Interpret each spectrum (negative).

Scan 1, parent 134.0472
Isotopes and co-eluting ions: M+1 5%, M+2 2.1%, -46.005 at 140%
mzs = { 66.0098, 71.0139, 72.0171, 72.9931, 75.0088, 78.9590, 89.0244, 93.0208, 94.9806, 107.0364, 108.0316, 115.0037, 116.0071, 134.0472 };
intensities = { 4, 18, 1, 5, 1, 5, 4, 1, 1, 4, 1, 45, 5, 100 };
Composition C5H4N5-; not identified further. It comes off at 6.1 min. CE 30.

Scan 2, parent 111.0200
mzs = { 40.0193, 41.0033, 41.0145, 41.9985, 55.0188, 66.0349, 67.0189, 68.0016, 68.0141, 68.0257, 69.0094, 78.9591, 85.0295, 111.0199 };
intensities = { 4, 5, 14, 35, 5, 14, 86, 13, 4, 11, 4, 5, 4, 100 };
Ion C4H3N2O2-, likely [M-H]- of C4H4N2O2; structure open. The spectrum may be mixed. It comes off at 6.1 min. CE 30.

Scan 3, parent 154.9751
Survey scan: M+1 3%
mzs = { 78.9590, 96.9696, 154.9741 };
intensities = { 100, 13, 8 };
assignment = ["O3P-", "H2O4P-", "precursor"]
[M-H]- of C2H5O6P; best candidate, uncertain: 2-Phosphoglycolic Acid, O=C(O)COP(=O)(O)O. It comes off at 6.2 min. CE 30.
Chance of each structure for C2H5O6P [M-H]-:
  2-Phosphoglycolic Acid, O=C(O)COP(=O)(O)O: 0.62
  [(1R)-1-hydroxy-2-oxoethyl] dihydrogen phosphate, O=CC(O)OP(=O)(O)O: 0.04
  none of these: 0.34

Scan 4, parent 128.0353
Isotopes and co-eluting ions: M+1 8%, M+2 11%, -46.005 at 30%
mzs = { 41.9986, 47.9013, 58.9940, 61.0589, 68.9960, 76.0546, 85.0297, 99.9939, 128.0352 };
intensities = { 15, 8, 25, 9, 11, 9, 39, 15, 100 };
Composition C5H6NO3-; not identified further. It comes off at 6.2 min. CE 30.

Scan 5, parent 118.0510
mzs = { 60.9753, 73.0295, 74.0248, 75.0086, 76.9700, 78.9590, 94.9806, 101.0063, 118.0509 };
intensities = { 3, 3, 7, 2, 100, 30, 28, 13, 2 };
Best ion formula, uncertain: C4H8NO3-. Some main peaks are unassigned, so the spectrum may be mixed. The spectrum may be mixed. It comes off at 6.1 min. CE 30.

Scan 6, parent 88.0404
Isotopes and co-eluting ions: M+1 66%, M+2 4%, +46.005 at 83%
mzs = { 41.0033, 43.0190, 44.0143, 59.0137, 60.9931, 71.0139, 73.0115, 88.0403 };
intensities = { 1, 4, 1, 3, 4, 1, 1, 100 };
Neutral losses: NH3 to 71.0139, CH3NO to 43.0190. By mass alone: 71.0139 C3H3O2-, 59.0137 C2H3O2-, 43.0190 C2H3O-, 41.0033 C2HO-. It comes off at 6.2 min. CE 30.

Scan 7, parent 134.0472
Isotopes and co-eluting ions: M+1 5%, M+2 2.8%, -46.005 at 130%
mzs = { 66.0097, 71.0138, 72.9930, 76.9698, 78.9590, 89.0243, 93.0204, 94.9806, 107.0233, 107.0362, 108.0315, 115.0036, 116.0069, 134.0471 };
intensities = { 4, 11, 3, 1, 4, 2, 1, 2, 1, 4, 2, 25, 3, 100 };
Composition C5H4N5-; not identified further. It comes off at 6.2 min. CE 30.

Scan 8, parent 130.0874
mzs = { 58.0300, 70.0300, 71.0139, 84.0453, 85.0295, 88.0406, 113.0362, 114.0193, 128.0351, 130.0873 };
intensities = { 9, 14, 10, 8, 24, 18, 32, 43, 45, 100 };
Neutral losses: C3H6 to 88.0406, C2H7N to 85.0295. By mass alone: 88.0406 C3H6NO2-, 85.0295 C4H5O2-, 84.0453 C4H6NO-, 71.0139 C3H3O2-, 70.0300 C3H4NO-, 58.0300 C2H4NO-. The spectrum may be mixed. It comes off at 6.2 min. CE 30.

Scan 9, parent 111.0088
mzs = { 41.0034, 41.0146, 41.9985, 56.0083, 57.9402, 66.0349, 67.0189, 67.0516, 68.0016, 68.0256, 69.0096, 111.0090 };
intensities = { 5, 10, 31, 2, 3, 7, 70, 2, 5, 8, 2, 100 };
assignment = ["C2HO-", "", "", "", "", "", "C4H3O-", "", "", "", "", "precursor"]
Ion C5H3O3-, likely [M-H]- of C5H4O3; structure open. The spectrum may be mixed. It comes off at 6.2 min. CE 30.
Chance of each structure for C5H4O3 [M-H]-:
  2-Furoic acid, O=C(O)c1ccco1: 0.24
  3-Furoic acid, O=C(O)c1ccoc1: 0.09
  Citraconic anhydride, CC1=CC(=O)OC1=O: 0.09
  6-hydroxypyran-2-one, O=c1cccc(O)o1: 0.05
  4-hydroxy-5-methylidenefuran-2-one, C=C1OC(=O)C=C1O: 0.04
  none of these: 0.49

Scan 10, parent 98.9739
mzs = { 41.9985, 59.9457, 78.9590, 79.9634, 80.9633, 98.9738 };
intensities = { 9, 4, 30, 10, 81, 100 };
Reads as inorganic or metal-containing ion. A better scan would help confirm this. It comes off at 6.1 min. CE 30.

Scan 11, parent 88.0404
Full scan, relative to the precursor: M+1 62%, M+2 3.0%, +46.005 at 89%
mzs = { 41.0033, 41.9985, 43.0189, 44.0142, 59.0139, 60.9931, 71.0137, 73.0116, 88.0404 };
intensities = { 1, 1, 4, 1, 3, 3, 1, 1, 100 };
Neutral losses: NH3 to 71.0137, CH3NO to 43.0189, C2H6O to 41.9985. By mass alone: 71.0137 C3H3O2-, 59.0139 C2H3O2-, 43.0189 C2H3O-, 41.0033 C2HO-. It comes off at 6.1 min. CE 30.

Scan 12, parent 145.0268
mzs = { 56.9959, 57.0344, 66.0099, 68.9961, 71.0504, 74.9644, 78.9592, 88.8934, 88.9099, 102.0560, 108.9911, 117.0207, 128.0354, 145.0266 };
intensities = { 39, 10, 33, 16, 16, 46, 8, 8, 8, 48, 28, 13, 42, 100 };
By mass alone: 57.0344 C3H5O-. The spectrum may be mixed. It comes off at 6.1 min. CE 30.

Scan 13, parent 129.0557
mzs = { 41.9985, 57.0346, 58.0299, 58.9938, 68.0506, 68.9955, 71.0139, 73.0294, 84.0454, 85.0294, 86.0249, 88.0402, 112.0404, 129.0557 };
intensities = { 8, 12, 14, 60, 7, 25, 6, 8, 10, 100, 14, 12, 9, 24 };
Composition C6H9O3-; not identified further. The spectrum may be mixed. It comes off at 6.2 min. CE 30.

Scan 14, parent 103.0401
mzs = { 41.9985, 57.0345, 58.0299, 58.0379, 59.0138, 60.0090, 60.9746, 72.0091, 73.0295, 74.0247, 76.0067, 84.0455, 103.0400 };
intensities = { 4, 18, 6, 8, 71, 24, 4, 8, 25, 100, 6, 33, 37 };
Composition C4H7O3-; not identified further. The spectrum may be mixed. It comes off at 6.2 min. CE 30.

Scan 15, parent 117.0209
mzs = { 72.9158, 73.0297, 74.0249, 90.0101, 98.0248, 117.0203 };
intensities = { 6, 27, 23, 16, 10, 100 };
Neutral losses: HCN to 90.0101. By mass alone: 73.0297 C3H5O2-. The spectrum may be mixed. It comes off at 6.1 min. CE 30.

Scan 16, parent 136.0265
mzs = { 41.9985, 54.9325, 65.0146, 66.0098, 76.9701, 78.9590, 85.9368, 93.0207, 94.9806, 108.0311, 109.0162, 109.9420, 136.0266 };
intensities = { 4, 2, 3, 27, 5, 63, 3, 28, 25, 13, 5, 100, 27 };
Unknown. The spectrum may be mixed. It comes off at 6.1 min. CE 30.

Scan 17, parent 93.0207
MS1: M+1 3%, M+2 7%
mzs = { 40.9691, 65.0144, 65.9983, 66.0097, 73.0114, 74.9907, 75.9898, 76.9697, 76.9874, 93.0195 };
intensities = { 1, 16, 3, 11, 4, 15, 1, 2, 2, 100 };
Ion C3HN4-, likely [M-H]- of C3H2N4; structure open. It comes off at 6.2 min. CE 30.

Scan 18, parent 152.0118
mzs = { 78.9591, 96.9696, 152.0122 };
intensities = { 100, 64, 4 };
assignment = ["O3P-", "H2O4P-", "precursor"]
Ion C3H7NO4P-, likely [M-H]- of C3H8NO4P; structure open. It comes off at 6.2 min. CE 30.

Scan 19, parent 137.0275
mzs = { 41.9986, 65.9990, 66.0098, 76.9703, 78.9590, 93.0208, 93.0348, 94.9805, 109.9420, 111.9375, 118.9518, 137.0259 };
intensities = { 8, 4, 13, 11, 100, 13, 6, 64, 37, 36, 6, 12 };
Reads as inorganic or metal-containing ion. The spectrum may be mixed. It comes off at 6.1 min. CE 30.

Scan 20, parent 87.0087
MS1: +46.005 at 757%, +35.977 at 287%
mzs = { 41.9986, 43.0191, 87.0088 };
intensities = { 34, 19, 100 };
Composition C3H3O3-; not identified further. It comes off at 6.2 min. CE 30.

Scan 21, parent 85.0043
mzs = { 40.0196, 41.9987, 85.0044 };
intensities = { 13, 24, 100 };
assignment = ["", "CNO-", "precursor"]
Composition C2HN2O2-; not identified further. A better scan would help confirm this. The spectrum may be mixed. It comes off at 6.1 min. CE 30.

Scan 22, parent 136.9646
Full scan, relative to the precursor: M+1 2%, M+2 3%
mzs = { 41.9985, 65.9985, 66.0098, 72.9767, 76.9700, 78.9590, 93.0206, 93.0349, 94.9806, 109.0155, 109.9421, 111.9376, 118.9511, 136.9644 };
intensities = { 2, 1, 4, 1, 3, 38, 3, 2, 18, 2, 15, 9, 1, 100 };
Reads as inorganic or metal-containing ion. A better scan would help confirm this. It comes off at 6.2 min. CE 30.

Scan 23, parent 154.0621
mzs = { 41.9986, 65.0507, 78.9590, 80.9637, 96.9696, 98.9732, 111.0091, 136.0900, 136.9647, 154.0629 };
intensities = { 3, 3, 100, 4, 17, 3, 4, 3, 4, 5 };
Best ion formula, uncertain: C6H8N3O2-. Some main peaks are unassigned, so the spectrum may be mixed. The spectrum may be mixed. It comes off at 6.1 min. CE 30.

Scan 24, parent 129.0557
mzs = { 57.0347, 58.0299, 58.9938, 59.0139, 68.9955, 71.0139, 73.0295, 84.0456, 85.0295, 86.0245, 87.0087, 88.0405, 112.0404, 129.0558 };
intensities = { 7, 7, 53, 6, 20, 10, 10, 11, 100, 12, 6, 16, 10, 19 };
Composition C6H9O3-; not identified further. The spectrum may be mixed. It comes off at 6.1 min. CE 30.

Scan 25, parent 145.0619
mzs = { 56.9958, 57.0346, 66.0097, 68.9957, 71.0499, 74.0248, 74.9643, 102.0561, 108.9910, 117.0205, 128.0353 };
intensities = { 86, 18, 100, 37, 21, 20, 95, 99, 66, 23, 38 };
Ion C5H9N2O3-, likely [M-H]- of C5H10N2O3; structure open. The spectrum may be mixed. It comes off at 6.1 min. CE 30.

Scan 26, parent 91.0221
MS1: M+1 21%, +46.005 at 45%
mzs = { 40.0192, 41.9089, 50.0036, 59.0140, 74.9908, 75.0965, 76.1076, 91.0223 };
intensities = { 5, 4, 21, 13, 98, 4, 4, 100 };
Unknown. It comes off at 6.2 min. CE 30.

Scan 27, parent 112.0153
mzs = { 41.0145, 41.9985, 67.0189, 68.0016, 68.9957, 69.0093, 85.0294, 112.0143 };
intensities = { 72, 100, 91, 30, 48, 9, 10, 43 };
assignment = ["", "CNO-", "", "C2N2O-•", "", "C2HN2O-", "", "precursor"]
Ion C3H2N3O2-, likely [M-H]- of C3H3N3O2; structure open. The spectrum may be mixed. It comes off at 6.2 min. CE 30.
Chance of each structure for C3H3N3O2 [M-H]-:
  2-amino-1H-imidazole-4,5-dione, NC1=NC(=O)C(=O)N1: 0.19
  1H-1,3,5-triazine-2,4-dione, O=c1nc[nH]c(=O)[nH]1: 0.10
  2H-1,2,4-triazine-3,5-dione, O=c1cn[nH]c(=O)[nH]1: 0.06
  none of these: 0.65

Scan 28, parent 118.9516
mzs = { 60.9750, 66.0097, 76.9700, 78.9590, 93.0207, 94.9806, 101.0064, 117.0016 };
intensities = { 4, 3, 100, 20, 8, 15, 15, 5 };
Reads as inorganic or metal-containing ion. The spectrum may be mixed. It comes off at 6.1 min. CE 30.

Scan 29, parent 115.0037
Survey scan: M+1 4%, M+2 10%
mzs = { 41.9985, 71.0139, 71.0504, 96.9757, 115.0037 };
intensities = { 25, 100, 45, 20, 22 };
assignment = ["", "C3H3O2-", "", "", "precursor"]
Composition C4H3O4-; not identified further. A better scan would help confirm this. It comes off at 6.2 min. CE 30.

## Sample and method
MS platform: Thermo Orbitrap Exploris 120
Run type: pooled QC
Sample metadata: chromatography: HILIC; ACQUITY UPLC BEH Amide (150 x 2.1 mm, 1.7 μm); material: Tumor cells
Dataset: Comparative Untargeted Metabolomics of TIGAR-Knockout and Control HT29 CL.16E Cells
Accession: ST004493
